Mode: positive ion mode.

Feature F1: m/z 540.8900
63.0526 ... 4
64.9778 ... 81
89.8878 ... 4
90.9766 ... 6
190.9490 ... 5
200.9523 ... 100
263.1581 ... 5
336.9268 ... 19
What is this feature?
Reads as inorganic or metal-containing ion. Retention time: 8.0 min.

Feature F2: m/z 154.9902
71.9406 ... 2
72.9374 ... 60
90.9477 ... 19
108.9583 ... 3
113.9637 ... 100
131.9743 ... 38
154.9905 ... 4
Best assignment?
Reads as inorganic or metal-containing ion. Retention time: 8.0 min.

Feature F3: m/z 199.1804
51.9765 ... 3
72.0451 ... 4
74.0967 ... 100 (C4H12N+)
76.9334 ... 10
83.0859 ... 5 (C6H11+)
90.9767 ... 96
91.0544 ... 58 (C7H7+)
92.0576 ... 7
100.0758 ... 34 (C5H10NO+ loss of C6H13N)
115.9640 ... 9
116.9617 ... 9
117.9596 ... 89
123.8865 ... 4
134.9724 ... 7
135.9703 ... 34
149.9594 ... 4
158.1546 ... 28 (C9H20NO+ loss of C2H3N)
199.1807 ... 33 (C11H23N2O+ (precursor))
What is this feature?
Ion formula probably C11H23N2O+. Retention time: 8.0 min.
Structure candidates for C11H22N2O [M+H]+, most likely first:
3-cyclohexyl-1,1-diethylurea, CCN(CC)C(=O)NC1CCCCC1 49%
other 51%

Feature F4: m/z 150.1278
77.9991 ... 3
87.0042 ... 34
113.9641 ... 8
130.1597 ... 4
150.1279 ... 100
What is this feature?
Ion formula probably C10H16N+. Retention time: 7.9 min.

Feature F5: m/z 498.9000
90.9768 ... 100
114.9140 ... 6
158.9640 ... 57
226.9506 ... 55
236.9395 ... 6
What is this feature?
Likely salt cluster ion: C7H3O10F6Na6+. Retention time: 8.1 min.

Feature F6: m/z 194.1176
58.0657 ... 20 (C3H8N+)
70.9421 ... 2
70.9584 ... 2
71.9405 ... 3
71.9521 ... 2
107.0492 ... 3 (C7H7O+ loss of C4H9NO)
111.9685 ... 18
111.9847 ... 4
112.9666 ... 10
113.9636 ... 2
129.9787 ... 9
130.9663 ... 4
130.9770 ... 3
130.9882 ... 1
135.0441 ... 64 (C8H7O2+ loss of C3H9N)
136.0477 ... 4
148.9771 ... 8
194.1176 ... 100 (C11H16NO2+ (precursor))
Annotation?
Ion C11H16NO2+, likely [M]+ of C11H16NO2; structure open. Retention time: 8.1 min.
Structure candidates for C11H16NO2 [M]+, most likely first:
(4-carboxyphenyl)methyl-trimethylazanium, C[N+](C)(C)Cc1ccc(C(=O)O)cc1 53%
other 47%

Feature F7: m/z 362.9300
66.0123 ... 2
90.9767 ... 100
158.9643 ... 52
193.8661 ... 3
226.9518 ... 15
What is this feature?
Likely salt cluster ion: C2H9O10SNa6+. Retention time: 8.2 min.

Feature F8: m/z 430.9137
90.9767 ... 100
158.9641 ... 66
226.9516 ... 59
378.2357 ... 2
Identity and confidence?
Likely salt cluster ion: C6H6O12Na7+. Retention time: 8.1 min.

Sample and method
Instrument: Q Exactive
Study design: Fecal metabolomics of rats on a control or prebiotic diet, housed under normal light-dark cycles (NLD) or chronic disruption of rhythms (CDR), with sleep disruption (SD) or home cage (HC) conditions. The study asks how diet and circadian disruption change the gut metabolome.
Run type: blank
Dataset: ONR Primary - Rat - fecal
Tags: ONR, Stool, metabolomics, sleep, GNPS
